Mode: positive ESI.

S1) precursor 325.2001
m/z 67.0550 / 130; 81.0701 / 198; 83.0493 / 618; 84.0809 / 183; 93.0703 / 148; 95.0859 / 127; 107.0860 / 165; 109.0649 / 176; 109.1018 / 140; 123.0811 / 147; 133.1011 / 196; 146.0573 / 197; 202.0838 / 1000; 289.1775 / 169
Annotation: Fragments with one fitting formula: 133.1011 C10H13+, 123.0811 C8H11O+, 109.1018 C8H13+, 109.0649 C7H9O+, 107.0860 C8H11+, 95.0859 C7H11+, 93.0703 C7H9+, 84.0809 C5H10N+, 83.0493 C5H7O+, 81.0701 C6H9+, 67.0550 C5H7+. Observed at 189 s.

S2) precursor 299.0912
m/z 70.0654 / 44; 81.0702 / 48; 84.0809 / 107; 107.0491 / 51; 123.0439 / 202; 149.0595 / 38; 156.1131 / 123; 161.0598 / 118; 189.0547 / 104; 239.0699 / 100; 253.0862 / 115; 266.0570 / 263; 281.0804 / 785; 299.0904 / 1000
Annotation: Mass differences fit H2O to 281.0804, CH2O2 to 253.0862, C2H4O2 to 239.0699. Fragments with one fitting formula: 156.1131 C7H14N3O+, 123.0439 C7H7O2+, 107.0491 C7H7O+, 84.0809 C5H10N+, 81.0702 C6H9+, 70.0654 C4H8N+. Observed at 190 s.

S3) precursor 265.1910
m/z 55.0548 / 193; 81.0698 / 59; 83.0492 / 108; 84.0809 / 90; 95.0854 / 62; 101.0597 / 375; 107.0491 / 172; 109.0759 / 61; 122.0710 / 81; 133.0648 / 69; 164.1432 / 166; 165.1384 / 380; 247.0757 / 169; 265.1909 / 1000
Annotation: The ion is C15H25N2O2+. This scan alone may not settle the call. Observed at 190 s.
Candidates, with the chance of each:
Ketobemidone, CCC(=O)C1(c2cccc(O)c2)CCN(C)CC1 as [M+NH4]+ 19%
Methoxetamine, CCNC1(c2cccc(OC)c2)CCCCC1=O as [M+NH4]+ 10%
Sophoranol, O=C1CCCC2C3CCCN4CCCC(O)(CN12)C34 as [M+H]+ 4%
O=C1CCCC2(O)C3CCCN4CCCC(CN12)C34 as [M+H]+ 4%
6.beta.-Hydroxylupanine, O=C1CCCC2C3CC(C4CCCCN4C3)C(O)N12 as [M+H]+ 4%
other 59%
Peaks:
55.0548 C4H7+
81.0698 C6H9+
83.0492 C5H7O+
84.0809 C5H10N+
95.0854 C7H11+
101.0597 C5H9O2+
107.0491 C7H7O+
109.0759 C6H9N2+
133.0648 C9H9O+
164.1432 C11H18N+
165.1384 C10H17N2+
265.1909 precursor

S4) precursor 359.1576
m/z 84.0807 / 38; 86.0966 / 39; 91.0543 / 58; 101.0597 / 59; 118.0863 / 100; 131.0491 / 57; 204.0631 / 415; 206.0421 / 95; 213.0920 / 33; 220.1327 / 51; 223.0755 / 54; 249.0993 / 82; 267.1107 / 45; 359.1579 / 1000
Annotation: Best ion formula, uncertain: C17H24N2NaO5+. This scan alone may not settle the call. Observed at 191 s.
Peaks:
84.0807 C5H10N+
86.0966 C5H12N+
91.0543 C7H7+
101.0597 C5H9O2+
118.0863 C5H12NO2+
131.0491 C9H7O+
204.0631 C9H11NNaO3+
206.0421 C8H9NNaO4+
213.0920 C14H13O2+
220.1327 C13H18NO2+
223.0755 C15H11O2+
267.1107 C14H16N2NaO2+
359.1579 precursor

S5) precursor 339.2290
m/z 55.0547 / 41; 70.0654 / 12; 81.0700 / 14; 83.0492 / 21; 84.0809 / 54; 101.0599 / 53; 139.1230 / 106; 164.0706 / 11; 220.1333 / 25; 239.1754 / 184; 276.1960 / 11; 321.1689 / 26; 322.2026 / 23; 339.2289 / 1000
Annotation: Best ion formula, uncertain: C18H31N2O4+. This scan alone may not settle the call. Observed at 191 s.
Peaks:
55.0547 C4H7+
70.0654 C4H8N+
81.0700 C6H9+
83.0492 C5H7O+
84.0809 C5H10N+
101.0599 C5H9O2+
139.1230 C8H15N2+
164.0706 C9H10NO2+
220.1333 C13H18NO2+
239.1754 C13H23N2O2+
276.1960 C17H26NO2+
322.2026 C18H28NO4+
339.2289 precursor

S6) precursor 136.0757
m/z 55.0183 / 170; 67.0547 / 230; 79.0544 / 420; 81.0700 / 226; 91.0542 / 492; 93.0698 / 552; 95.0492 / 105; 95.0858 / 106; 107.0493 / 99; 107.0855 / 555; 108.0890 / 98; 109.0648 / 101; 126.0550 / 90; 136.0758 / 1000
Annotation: The ion is C8H10NO+. Observed at 191 s.
Peaks:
55.0183 C3H3O+
67.0547 C5H7+
79.0544 C6H7+
81.0700 C6H9+
91.0542 C7H7+
93.0698 C7H9+
95.0492 C6H7O+
107.0493 C7H7O+
109.0648 C7H9O+
136.0758 precursor

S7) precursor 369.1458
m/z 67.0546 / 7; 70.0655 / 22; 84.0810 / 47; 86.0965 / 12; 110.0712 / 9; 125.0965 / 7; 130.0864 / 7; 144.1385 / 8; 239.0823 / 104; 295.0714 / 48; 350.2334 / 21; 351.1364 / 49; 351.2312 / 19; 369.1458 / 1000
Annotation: Mass differences fit H2O to 351.1364. Fragments with one fitting formula: 144.1385 C8H18NO+, 130.0864 C6H12NO2+, 125.0965 C8H13O+, 110.0712 C5H8N3+, 86.0965 C5H12N+, 84.0810 C5H10N+, 70.0655 C4H8N+, 67.0546 C5H7+. Observed at 192 s.

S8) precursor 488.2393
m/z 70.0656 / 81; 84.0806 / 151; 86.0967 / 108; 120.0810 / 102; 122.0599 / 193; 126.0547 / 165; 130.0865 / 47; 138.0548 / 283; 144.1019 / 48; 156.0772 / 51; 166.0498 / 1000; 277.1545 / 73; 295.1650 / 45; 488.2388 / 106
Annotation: Fragments with one fitting formula: 138.0548 C7H8NO2+, 122.0599 C7H8NO+, 120.0810 C8H10N+, 86.0967 C5H12N+, 84.0806 C5H10N+, 70.0656 C4H8N+. Candidate ion formulas, none certain: C25H34N3O7+ (100% of fragment height). Observed at 192 s.

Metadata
Species: Mus musculus
Mass spectrometer: Q Exactive
Extract: methanol-water (1:1)
Latitude and longitude as deposited: 42.06 N, 87.67 W
Treatment: MV
Material: stool
Method: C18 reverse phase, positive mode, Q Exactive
Strain: C57BL/6N
Sleep: sleep deprivation
Time: pre sleep deprivation
Data set: ONR Primary - Stool
Keywords: sleep, GNPS, ONR, Stool, Metabolomics
